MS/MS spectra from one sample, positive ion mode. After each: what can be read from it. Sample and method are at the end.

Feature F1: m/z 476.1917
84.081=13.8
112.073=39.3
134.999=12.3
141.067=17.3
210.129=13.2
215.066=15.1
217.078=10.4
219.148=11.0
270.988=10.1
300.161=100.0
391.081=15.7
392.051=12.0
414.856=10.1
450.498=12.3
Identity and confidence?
Precursor loses C6H8O6 to 300.161. By mass alone: 84.081 C5H10N+. Retention 190 s.

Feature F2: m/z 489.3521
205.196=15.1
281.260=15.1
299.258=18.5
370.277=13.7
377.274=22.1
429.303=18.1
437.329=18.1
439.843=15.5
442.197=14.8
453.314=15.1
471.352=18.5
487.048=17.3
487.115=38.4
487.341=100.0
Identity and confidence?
Tentative composition C30H49O5+. A better scan would help confirm this. Retention 305 s.

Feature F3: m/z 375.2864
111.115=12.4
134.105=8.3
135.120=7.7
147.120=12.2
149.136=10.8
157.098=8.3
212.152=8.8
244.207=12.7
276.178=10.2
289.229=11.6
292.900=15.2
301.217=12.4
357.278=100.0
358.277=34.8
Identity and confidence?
Likely Deoxycholic acid, CC(CCC(=O)O)C1CCC2C3CCC4CC(O)CCC4(C)C3CC(O)C12C or a close isomer (C24H40O4, [M+H-H2O]+). A better scan would help confirm this. Estimated probability 0.76. Retention 248 s.
Peak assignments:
357.278 C24H37O2+
301.217 C20H29O2+
111.115 C8H15+
Structure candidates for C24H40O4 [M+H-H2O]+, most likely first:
Deoxycholic acid, CC(CCC(=O)O)C1CCC2C3CCC4CC(O)CCC4(C)C3CC(O)C12C, p=0.07
CC(CCC(=O)O)C1CCC2C3CCC4CC(O)CCC4(C)C3C(O)CC12C, p=0.04
1beta,3alpha-Dihydroxy-5beta-cholan-24-oic Acid, CC(CCC(=O)O)C1CCC2C3CCC4CC(O)CC(O)C4(C)C3CCC12C, p=0.03
something else, p=0.86

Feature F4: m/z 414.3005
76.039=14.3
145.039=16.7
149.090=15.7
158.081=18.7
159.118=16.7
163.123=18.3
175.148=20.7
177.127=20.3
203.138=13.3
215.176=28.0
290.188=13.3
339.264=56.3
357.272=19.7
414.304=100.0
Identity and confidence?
Tentative composition C26H40NO3+. Possibly formed in the source. Retention 224 s.

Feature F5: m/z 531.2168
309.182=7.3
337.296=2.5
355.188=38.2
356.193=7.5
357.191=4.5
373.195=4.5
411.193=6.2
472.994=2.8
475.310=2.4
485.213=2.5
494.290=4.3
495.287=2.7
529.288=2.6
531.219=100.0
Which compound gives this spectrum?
Ion formula C26H36NaO10+; adduct and structure open. A better scan would help confirm this. Estimated probability 0.95. Retention 227 s.
Peak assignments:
531.219 C26H36NaO10+ (precursor)
485.213 C25H34NaO8+
373.195 C20H30NaO5+
355.188 C20H28NaO4+

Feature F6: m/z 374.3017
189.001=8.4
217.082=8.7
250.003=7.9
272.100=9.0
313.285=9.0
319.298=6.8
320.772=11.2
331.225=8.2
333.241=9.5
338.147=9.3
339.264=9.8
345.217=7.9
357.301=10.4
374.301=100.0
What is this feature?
Tentative composition C22H41NNaO2+. This ion alone may not settle the call. Retention 304 s.

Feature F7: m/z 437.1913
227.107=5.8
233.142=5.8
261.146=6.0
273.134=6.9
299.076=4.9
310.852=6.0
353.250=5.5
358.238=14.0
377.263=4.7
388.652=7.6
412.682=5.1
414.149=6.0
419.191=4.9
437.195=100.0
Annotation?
Tentative composition C24H30NaO6+. This ion alone may not settle the call. Retention 240 s.

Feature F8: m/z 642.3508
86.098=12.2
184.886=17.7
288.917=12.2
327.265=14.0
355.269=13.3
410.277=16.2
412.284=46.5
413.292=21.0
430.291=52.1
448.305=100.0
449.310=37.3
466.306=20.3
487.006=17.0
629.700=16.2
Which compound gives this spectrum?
Tentative composition C32H52NO12+. A better scan would help confirm this. Estimated probability 0.72. Retention 192 s.
Peak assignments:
448.305 C26H42NO5+
413.292 C23H41O6+
412.284 C26H38NO3+
410.277 C19H40NO8+
327.265 C23H35O+
86.098 C5H12N+
Structure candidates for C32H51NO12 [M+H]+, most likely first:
CC(CCC(=O)NCC(=O)O)C1CCC2C3C(O)CC4CC(OC5OC(C(=O)O)C(O)C(O)C5O)CCC4(C)C3CC(O)C12C, p=0.24
CC(CCC(=O)NCC(=O)O)C1CCC2C3CCC4CC(OC5OC(C(=O)O)C(O)C(O)C5O)CC(O)C4(C)C3CC(O)C12C, p=0.04
something else, p=0.72

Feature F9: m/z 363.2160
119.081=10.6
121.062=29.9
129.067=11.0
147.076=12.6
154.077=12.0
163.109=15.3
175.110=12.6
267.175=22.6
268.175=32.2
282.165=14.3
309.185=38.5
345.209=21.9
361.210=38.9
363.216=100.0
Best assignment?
Ion C21H31O5+, likely [M+H]+ of C21H30O5; structure open. Retention 188 s.

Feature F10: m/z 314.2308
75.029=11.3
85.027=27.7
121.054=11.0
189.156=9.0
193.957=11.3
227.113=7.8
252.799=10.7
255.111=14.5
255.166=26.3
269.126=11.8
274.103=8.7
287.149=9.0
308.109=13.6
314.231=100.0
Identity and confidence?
Ion formula C17H32NO4+; adduct and structure open. A better scan would help confirm this. Retention 201 s.

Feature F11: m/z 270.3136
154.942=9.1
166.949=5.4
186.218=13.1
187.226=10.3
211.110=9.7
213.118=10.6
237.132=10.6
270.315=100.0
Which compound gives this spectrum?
Ion formula C18H40N+; adduct and structure open. A better scan would help confirm this. Retention 244 s.

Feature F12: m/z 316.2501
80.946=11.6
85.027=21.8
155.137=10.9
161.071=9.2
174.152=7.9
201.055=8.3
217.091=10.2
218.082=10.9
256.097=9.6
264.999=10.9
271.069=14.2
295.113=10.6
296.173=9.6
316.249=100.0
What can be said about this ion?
Tentative composition C17H34NO4+. A better scan would help confirm this. Retention 210 s.

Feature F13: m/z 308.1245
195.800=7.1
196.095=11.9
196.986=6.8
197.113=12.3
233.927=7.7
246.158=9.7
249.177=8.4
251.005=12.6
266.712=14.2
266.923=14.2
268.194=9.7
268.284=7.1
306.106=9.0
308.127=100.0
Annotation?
Tentative composition C17H19NNaO3+. This ion alone may not settle the call. Retention 234 s.

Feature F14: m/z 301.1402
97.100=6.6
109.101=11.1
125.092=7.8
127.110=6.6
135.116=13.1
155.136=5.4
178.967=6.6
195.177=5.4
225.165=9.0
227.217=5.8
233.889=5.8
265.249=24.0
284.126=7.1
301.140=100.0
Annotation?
Tentative composition C16H22NaO4+. A better scan would help confirm this. Retention 281 s.

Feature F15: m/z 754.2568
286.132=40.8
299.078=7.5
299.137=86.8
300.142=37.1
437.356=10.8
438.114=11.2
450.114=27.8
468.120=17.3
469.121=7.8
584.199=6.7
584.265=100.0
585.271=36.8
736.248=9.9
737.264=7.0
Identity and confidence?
Ranked ion formulas (unconfirmed): C34H44NO18+, score 0.55; C27H48NO23+, score 0.39. The first would be C34H43NO18 as [M+H]+. Under C34H44NO18+: main product ions: 736.248 C34H42NO17+, 584.199 C26H34NO14+, 468.120 C13H26NO17+. Retention 236 s.

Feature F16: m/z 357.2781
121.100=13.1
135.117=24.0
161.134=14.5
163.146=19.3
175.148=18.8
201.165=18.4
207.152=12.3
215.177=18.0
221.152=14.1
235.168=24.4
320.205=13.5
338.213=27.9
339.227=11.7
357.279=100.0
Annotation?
Tentative composition C24H37O2+. Retention 247 s.

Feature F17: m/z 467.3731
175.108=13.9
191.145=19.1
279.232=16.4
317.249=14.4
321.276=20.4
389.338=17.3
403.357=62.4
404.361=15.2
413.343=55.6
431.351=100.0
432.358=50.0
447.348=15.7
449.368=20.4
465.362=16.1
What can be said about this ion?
Tentative composition C28H51O5+. Estimated probability 0.79. Retention 306 s.
Peak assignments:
449.368 C28H49O4+
431.351 C28H47O3+
413.343 C28H45O2+
403.357 C27H47O2+
389.338 C26H45O2+
321.276 C21H37O2+
279.232 C18H31O2+
191.145 C13H19O+
Structure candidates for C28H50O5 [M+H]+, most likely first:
CC(C)C(C)CCC(C)C1CC(O)C2C3C(O)C(O)C4(O)CC(O)CCC4(C)C3CCC12C, p=0.07
CC(C)C(C)CCC(C)C1CCC2C3CC(O)C4(O)CC(O)CC(O)C4(C)C3C(O)CC12C, p=0.04
something else, p=0.89

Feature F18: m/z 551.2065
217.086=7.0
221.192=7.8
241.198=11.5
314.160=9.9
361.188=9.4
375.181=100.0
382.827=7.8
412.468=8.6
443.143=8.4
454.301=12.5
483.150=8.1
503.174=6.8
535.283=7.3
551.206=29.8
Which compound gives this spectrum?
Tentative composition C25H36NaO12+. A better scan would help confirm this. Estimated probability 0.78. Retention 191 s.
Peak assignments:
551.206 C25H36NaO12+ (precursor)
361.188 C17H29O8+
241.198 C18H25+
221.192 C15H25O+

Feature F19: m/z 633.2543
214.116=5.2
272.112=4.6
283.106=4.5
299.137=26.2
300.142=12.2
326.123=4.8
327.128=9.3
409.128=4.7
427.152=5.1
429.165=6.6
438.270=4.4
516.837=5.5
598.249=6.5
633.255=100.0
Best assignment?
Tentative composition C33H37N4O9+. This spectrum alone may not be enough to confirm it. Estimated probability 0.56. Retention 221 s.

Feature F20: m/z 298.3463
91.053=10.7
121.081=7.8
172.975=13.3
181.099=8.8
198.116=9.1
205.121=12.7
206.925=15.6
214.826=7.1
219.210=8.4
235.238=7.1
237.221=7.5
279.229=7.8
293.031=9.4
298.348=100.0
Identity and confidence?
Tentative composition C20H44N+. A better scan would help confirm this. Retention 263 s.

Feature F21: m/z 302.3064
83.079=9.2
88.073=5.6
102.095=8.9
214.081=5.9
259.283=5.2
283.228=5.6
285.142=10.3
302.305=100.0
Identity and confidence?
Tentative composition C18H40NO2+. Retention 244 s.

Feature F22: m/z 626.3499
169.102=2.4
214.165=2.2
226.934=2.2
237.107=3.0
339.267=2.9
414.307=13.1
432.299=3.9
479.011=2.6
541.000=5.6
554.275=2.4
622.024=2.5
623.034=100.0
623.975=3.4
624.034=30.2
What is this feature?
Ion formula C32H52NO11+; adduct and structure open. Much of the strong signal is not assigned to this ion. Retention 191 s.

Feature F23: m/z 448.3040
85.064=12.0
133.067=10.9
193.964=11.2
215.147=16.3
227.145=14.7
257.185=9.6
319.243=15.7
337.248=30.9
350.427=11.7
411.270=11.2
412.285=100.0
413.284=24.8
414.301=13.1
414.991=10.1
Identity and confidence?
Tentative composition C26H42NO5+. Likely class: Steroids and steroid derivatives. Estimated probability 0.80. Retention 204 s.
Peak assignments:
412.285 C26H38NO3+
319.243 C24H31+
227.145 C16H19O+
133.067 C9H9O+
85.064 C5H9O+
Structure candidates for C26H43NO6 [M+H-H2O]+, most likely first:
CC(CCC(=O)NCC(=O)O)C1CCC2C3CC(O)C4CC(O)CCC4(C)C3CC(O)C12C, p=0.20
something else, p=0.80

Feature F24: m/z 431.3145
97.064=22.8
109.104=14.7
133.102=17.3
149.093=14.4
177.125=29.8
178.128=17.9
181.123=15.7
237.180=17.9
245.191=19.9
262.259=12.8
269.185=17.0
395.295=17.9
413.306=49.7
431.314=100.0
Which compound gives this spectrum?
Tentative composition C27H43O4+. Retention 262 s.

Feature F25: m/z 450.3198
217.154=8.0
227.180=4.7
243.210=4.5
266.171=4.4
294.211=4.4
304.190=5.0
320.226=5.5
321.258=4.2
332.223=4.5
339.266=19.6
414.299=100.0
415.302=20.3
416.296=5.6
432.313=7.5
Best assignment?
[M+H]+ of C26H43NO5; best candidate, uncertain: glycodeoxycholic acid, CC(CCC(=O)NCC(=O)O)C1CCC2C3CCC4CC(O)CCC4(C)C3CC(O)C12C. Estimated probability 0.56. Retention 228 s.
Peak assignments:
432.313 C26H42NO4+
414.299 C26H40NO3+
339.266 C24H35O+
332.223 C20H30NO3+
321.258 C24H33+
320.226 C19H30NO3+
304.190 C18H26NO3+
243.210 C18H27+
227.180 C17H23+
Structure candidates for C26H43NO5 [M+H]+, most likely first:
glycodeoxycholic acid, CC(CCC(=O)NCC(=O)O)C1CCC2C3CCC4CC(O)CCC4(C)C3CC(O)C12C, p=0.56
Glycohyodeoxycholic acid, CC(CCC(=O)NCC(=O)O)C1CCC2C3CC(O)C4CC(O)CCC4(C)C3CCC12C, p=0.18
something else, p=0.26

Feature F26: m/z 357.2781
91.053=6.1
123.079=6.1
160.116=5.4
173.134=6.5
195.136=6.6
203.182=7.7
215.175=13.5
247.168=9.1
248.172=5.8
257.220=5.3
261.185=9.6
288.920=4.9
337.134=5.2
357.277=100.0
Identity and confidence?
Tentative composition C24H37O2+. A better scan would help confirm this. Retention 225 s.

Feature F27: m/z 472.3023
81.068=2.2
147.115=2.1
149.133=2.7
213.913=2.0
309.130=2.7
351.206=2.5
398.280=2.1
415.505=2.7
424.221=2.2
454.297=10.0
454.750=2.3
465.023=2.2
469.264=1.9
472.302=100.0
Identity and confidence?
Ion formula C26H43NNaO5+; adduct and structure open. This ion alone may not settle the call. Retention 227 s.

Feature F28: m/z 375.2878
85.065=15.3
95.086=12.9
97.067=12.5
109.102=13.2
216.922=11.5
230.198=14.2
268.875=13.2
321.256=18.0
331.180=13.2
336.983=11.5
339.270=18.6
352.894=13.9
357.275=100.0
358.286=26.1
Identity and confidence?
Tentative composition C24H39O3+. Estimated probability 0.84. Retention 226 s.
Peak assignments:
357.275 C24H37O2+
339.270 C24H35O+
321.256 C24H33+
109.102 C8H13+
95.086 C7H11+
85.065 C5H9O+

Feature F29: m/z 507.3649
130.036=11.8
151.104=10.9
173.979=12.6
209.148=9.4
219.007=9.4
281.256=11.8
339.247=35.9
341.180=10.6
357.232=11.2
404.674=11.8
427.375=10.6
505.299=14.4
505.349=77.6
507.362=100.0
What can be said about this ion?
Tentative composition C28H52NaO6+. A better scan would help confirm this. Retention 301 s.

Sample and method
Species: Homo sapiens
Acquired on: maXis
Study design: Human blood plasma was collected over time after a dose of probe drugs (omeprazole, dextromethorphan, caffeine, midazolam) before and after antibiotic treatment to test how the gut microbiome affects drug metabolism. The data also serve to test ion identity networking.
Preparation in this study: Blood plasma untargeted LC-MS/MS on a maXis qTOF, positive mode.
This injection: material: blood plasma; treatment: probe drugs (omeprazole, dextromethorphan, caffeine, midazolam); method: LC-MS/MS positive mode maXis; clinical group: after antibiotics; time: 060 min after dosing
Study: INN - Drug Metabolism Blood
